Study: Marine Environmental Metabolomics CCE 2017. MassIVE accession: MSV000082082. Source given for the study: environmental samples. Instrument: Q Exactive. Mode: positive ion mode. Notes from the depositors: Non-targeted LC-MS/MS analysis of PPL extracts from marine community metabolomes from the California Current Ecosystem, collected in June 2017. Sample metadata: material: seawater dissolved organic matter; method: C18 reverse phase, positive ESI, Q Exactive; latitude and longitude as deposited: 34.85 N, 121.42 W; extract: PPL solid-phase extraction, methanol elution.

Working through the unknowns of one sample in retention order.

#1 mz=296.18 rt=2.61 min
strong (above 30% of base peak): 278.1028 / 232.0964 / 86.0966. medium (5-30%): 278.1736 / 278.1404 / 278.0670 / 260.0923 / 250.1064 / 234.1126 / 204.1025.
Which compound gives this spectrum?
Fragments with one fitting formula: 86.0966 C5H12N+.

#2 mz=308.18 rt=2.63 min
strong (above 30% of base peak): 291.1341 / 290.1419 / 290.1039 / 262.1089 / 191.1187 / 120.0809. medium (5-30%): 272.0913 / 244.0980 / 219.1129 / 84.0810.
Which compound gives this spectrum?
Fragments with one fitting formula: 120.0809 C8H10N+, 84.0810 C5H10N+.

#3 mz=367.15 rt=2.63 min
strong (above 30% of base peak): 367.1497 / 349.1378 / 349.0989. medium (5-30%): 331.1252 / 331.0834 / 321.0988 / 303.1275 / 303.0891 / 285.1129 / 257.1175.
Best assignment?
Not annotated.
